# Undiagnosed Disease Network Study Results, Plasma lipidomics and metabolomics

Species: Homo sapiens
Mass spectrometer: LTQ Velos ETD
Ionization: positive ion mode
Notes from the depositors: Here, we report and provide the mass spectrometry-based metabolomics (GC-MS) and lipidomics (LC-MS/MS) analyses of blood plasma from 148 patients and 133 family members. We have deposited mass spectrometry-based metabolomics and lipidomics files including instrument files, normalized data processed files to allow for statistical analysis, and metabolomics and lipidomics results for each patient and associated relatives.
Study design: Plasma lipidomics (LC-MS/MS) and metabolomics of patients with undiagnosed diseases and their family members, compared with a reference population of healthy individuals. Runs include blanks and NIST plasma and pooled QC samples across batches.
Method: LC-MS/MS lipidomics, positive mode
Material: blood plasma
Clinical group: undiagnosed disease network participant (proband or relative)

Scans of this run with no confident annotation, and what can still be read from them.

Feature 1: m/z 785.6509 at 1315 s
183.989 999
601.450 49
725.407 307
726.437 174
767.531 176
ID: Probably SM 40:2;O2, C45H89N2O6P, as [M+H]+. Estimated probability 0.84.

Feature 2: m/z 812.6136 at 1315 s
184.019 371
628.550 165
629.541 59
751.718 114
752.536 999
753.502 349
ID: Best ion formula, uncertain: C46H87NO8P+. A better scan would help confirm this.

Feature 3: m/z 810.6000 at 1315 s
146.982 841 [C2H5NaO4P+]
184.073 583
605.551 427 [C39H73O4+]
606.554 60
627.532 999
628.537 145
751.525 826 [C41H77NaO8P+ (loss of C3H9N)]
752.530 130
810.598 598 [precursor]
ID: Composition C44H86NNaO8P+; not identified further. A better scan would help confirm this. Estimated probability 0.91.

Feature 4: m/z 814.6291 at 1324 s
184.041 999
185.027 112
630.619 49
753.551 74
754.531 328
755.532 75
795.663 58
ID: Best ion formula, uncertain: C46H89NO8P+. A better scan would help confirm this.

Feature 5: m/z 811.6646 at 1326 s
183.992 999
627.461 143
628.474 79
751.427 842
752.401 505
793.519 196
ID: Best ion formula, uncertain: C47H92N2O6P+. A better scan would help confirm this. Much of the strong signal is not assigned to this ion.

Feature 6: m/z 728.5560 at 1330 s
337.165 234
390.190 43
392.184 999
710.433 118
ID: C41H79NO7P+; most likely C41H78NO7P as [M+H]+. No structure assigned. A better scan would help confirm this. Estimated probability 0.74.

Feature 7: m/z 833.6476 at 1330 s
146.982 106 [C2H5NaO4P+]
650.584 999
774.577 285 [C44H82NNaO6P+ (loss of C3H9N)]
ID: Probably SM 42:3;O2, C47H91N2O6P, as [M+Na]+. Estimated probability 0.88.

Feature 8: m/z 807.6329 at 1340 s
146.982 105 [C2H5NaO4P+]
624.569 999
748.562 414 [C42H80NNaO6P+ (loss of C3H9N)]
807.635 40 [precursor]
ID: A weak lead: SM 40:2;O2, C45H89N2O6P, [M+Na]+. Estimated probability 0.51.

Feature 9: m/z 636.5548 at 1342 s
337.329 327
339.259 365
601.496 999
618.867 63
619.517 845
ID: Best ion formula, uncertain: C39H74NO5+. A better scan would help confirm this. Much of the strong signal is not assigned to this ion.

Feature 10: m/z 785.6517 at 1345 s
184.029 999 [C8H9O3P+•]
725.522 150
726.628 54
767.554 176
ID: Best ion formula, uncertain: C45H90N2O6P+. Estimated probability 0.72.

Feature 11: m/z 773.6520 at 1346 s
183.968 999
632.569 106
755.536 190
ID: Composition C44H90N2O6P+; not identified further. A better scan would help confirm this.

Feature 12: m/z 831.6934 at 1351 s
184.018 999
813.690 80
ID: Best ion formula, uncertain: C47H96N2O7P+. A better scan would help confirm this.

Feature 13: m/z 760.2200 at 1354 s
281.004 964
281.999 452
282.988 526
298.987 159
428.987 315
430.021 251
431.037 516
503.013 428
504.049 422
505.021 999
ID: Likely siloxane background ion. A better scan would help confirm this. Estimated probability 0.93.

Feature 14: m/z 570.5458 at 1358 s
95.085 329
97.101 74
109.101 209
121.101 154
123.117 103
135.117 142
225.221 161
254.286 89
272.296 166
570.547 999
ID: By mass alone: 135.117 C10H15+, 123.117 C9H15+, 121.101 C9H13+, 109.101 C8H13+, 97.101 C7H13+, 95.085 C7H11+.

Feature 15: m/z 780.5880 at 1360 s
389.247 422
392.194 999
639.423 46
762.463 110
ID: Best ion formula, uncertain: C45H83NO7P+. A better scan would help confirm this.

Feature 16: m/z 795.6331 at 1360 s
146.982 140 [C2H5NaO4P+]
612.569 999
613.575 69
736.561 371 [C41H80NNaO6P+ (loss of C3H9N)]
ID: C44H89N2NaO6P+; most likely C44H89N2O6P as [M+Na]+. No structure assigned. Class: Sphingolipids. Estimated probability 0.78.

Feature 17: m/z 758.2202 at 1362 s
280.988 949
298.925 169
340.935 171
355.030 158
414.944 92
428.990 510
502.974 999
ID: Likely siloxane background ion. A better scan would help confirm this. Estimated probability 0.93.

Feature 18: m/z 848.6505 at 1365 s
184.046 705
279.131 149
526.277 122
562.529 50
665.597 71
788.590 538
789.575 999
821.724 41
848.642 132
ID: Best ion formula, uncertain: C50H91NO7P+. A better scan would help confirm this.

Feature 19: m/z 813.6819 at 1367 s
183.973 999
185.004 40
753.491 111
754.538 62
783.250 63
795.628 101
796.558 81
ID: Best ion formula, uncertain: C47H94N2O6P+. A better scan would help confirm this. Much of the strong signal is not assigned to this ion.

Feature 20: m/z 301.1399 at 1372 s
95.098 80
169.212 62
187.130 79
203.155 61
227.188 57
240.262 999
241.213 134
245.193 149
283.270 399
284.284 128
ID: Composition C16H22NaO4+; not identified further. Another ion of the same compound would help confirm this.

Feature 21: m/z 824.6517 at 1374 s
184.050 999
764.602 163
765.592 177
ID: Best ion formula, uncertain: C48H91NO7P+. A better scan would help confirm this. Estimated probability 0.83.

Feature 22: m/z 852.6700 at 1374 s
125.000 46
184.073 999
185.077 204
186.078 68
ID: A weak lead: PC O-42:5, C50H92NO7P, [M+H]+. What was isolated is the M+2 isotope of that ion. Estimated probability 0.63.

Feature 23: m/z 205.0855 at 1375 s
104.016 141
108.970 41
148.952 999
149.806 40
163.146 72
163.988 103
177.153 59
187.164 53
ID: Best ion formula, uncertain: C12H13O3+. A better scan would help confirm this. Much of the strong signal is not assigned to this ion.

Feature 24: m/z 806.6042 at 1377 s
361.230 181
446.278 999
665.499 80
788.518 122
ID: Probably PE 42:4, C47H86NO8P, as [M+H-H2O]+. Estimated probability 0.72.

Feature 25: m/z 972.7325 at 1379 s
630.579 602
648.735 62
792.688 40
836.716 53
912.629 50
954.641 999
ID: Best ion formula, uncertain: C54H102NO13+. A better scan would help confirm this. Much of the strong signal is not assigned to this ion.

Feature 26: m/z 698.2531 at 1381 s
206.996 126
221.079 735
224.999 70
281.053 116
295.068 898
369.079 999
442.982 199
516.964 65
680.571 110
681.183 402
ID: Likely siloxane background ion. A better scan would help confirm this. Estimated probability 0.93.

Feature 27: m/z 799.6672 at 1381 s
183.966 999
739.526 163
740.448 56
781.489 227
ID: Best ion formula, uncertain: C46H92N2O6P+. A better scan would help confirm this.

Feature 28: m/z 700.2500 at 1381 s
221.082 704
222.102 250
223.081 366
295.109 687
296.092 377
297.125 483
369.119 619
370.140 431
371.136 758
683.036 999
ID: Likely siloxane background ion. A better scan would help confirm this. Estimated probability 0.93.

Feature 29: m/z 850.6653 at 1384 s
184.015 999 [C7H7NO3P+]
790.604 141
791.569 285
ID: A weak lead: PC O-42:5, C50H92NO7P, [M+H]+. A better scan would help confirm this. Estimated probability 0.64.

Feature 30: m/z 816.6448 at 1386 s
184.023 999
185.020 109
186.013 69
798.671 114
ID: Best ion formula, uncertain: C46H91NO8P+. A better scan would help confirm this.

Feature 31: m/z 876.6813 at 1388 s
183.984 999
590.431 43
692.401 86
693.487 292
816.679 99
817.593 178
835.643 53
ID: Best ion formula, uncertain: C52H95NO7P+. A better scan would help confirm this. Much of the strong signal is not assigned to this ion.

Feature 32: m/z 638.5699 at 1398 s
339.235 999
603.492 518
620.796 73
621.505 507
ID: Best ion formula, uncertain: C39H76NO5+. A better scan would help confirm this. Much of the strong signal is not assigned to this ion.

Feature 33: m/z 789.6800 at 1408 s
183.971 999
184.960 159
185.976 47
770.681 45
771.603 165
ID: Best ion formula, uncertain: C45H94N2O6P+. Another ion of the same compound would help confirm this. Much of the strong signal is not assigned to this ion.

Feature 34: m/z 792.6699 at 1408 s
252.268 115 [C17H34N+]
264.268 999 [C18H34N+]
282.279 110 [C18H36NO+]
614.623 49 [C42H80NO+]
667.620 42
ID: Probably HexCer 42:2;O2, C48H91NO8, as [M+H-H2O]+. Estimated probability 0.82.
